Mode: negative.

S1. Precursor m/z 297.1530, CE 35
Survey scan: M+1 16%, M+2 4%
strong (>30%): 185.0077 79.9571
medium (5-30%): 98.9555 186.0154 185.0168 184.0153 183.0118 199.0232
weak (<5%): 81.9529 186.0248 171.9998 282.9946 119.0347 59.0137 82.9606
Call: Composition C16H25O3S-; not identified further. A better scan would help confirm this. Much of the strong signal is not assigned to this ion. tR 1.0 min.

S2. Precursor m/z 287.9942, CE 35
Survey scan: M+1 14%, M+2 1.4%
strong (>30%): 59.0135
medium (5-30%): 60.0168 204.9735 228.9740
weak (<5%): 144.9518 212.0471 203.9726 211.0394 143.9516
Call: Low-mass fragments fit 59.0135 C2H3O2-. Ranked ion formulas (unconfirmed): C8H8N3O5P2-, score 0.15. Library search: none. tR 0.9 min.

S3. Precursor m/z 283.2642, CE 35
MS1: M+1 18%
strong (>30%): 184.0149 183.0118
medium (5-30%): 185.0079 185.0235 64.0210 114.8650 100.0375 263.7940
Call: Best ion formula, uncertain: C18H35O2-. A better scan would help confirm this. Much of the strong signal is not assigned to this ion. tR 1.0 min.

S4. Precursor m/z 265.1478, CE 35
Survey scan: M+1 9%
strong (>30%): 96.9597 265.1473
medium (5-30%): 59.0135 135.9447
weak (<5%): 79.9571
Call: Likely Dodecyl sulfate, CCCCCCCCCCCCOS(=O)(=O)O or a close isomer (C12H26O4S, [M-H]-). Class: Organic sulfuric acids and derivatives. Confidence 0.79. tR 1.0 min.
Possible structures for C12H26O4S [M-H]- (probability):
Dodecyl sulfate, CCCCCCCCCCCCOS(=O)(=O)O 0.79
none of these 0.21

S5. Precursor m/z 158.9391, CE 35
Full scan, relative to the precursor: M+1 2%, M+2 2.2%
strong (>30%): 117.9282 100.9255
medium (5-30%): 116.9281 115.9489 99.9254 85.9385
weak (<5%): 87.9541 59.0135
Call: Reads as inorganic or metal-containing ion. Confidence 0.80. tR 1.0 min.

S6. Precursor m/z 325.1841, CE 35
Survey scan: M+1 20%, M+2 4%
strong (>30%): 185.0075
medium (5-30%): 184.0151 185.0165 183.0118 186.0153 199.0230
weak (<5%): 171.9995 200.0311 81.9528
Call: Composition C18H29O3S-; not identified further. A better scan would help confirm this. Much of the strong signal is not assigned to this ion. tR 0.9 min.

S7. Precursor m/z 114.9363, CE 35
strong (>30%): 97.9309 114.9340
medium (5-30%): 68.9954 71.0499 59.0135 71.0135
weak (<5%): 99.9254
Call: No formula scored well. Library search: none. The spectrum may be mixed. tR 1.0 min.

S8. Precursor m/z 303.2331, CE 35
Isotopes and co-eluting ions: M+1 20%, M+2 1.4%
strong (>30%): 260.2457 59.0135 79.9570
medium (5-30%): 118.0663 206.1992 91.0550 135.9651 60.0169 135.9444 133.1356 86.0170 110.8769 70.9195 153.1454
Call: Composition C20H31O2-; not identified further. A better scan would help confirm this. Much of the strong signal is not assigned to this ion. tR 1.0 min.

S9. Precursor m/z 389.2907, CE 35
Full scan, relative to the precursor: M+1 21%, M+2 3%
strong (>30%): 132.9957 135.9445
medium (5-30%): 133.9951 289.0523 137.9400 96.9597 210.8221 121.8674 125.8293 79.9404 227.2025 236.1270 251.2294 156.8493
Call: Best ion formula, uncertain: C21H41O6-. A better scan would help confirm this. Much of the strong signal is not assigned to this ion. tR 0.9 min.

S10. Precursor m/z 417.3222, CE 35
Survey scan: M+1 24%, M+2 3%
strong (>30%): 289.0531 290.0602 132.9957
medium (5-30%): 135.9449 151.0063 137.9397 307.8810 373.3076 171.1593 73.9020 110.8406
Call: Best ion formula, uncertain: C23H45O6-. A better scan would help confirm this. tR 1.0 min.

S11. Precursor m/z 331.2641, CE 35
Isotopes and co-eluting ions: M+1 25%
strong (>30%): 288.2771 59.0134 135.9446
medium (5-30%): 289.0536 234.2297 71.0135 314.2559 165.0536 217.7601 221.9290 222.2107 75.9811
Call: Composition C22H35O2-; not identified further. A better scan would help confirm this. Much of the strong signal is not assigned to this ion. tR 1.0 min.

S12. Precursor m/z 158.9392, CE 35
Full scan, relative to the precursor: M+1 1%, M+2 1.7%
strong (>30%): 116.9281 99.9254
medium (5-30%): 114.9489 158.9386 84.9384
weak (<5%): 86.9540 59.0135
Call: Reads as inorganic or metal-containing ion. Confidence 0.80. tR 0.9 min.

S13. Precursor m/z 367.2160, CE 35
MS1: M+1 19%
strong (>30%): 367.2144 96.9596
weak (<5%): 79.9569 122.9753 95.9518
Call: [M-H]- of C17H36O6S; a weak lead is 2-(2-tridecoxyethoxy)ethyl hydrogen sulfate, CCCCCCCCCCCCCOCCOCCOS(=O)(=O)O or something close to it. Class: Organic sulfuric acids and derivatives. Confidence 0.57. tR 0.9 min.
Possible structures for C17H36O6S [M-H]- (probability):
2-(2-tridecoxyethoxy)ethyl hydrogen sulfate, CCCCCCCCCCCCCOCCOCCOS(=O)(=O)O 0.57
none of these 0.43

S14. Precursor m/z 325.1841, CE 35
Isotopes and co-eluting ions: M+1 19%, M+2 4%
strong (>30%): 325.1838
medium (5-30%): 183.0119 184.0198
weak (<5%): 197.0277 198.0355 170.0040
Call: [M-H]- of C18H30O3S; a weak lead is 4-dodecan-6-ylbenzenesulfonic acid, CCCCCCC(CCCCC)c1ccc(S(=O)(=O)O)cc1 or something close to it. Class: Benzene and substituted derivatives. Confidence 0.52. tR 1.0 min.
Possible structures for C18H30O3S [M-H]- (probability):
4-dodecan-3-ylbenzenesulfonic acid, CCCCCCCCCC(CC)c1ccc(S(=O)(=O)O)cc1 0.30
4-dodecan-2-ylbenzenesulfonic acid, CCCCCCCCCCC(C)c1ccc(S(=O)(=O)O)cc1 0.09
4-dodecan-6-ylbenzenesulfonic acid, CCCCCCC(CCCCC)c1ccc(S(=O)(=O)O)cc1 0.03
4-(4,6,8-trimethylnonan-3-yl)benzenesulfonic acid, CCC(c1ccc(S(=O)(=O)O)cc1)C(C)CC(C)CC(C)C 0.03
none of these 0.55

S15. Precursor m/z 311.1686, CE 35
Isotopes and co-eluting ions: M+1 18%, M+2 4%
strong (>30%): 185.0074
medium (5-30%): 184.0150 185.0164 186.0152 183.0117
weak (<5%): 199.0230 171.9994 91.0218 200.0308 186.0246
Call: Composition C17H27O3S-; not identified further. A better scan would help confirm this. Much of the strong signal is not assigned to this ion. tR 0.9 min.

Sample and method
Source: Homo sapiens
Acquired on: Thermo Orbitrap Fusion Lumos Tribrid
Preparation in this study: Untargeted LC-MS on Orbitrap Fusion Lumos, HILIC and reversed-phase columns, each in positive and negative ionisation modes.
Sample: material: pre-infusion CD19 CAR-T cells; clinical group: leukemia; method: HILIC negative mode; sample source: CAR-T cells; outcome: Short term responders
Title: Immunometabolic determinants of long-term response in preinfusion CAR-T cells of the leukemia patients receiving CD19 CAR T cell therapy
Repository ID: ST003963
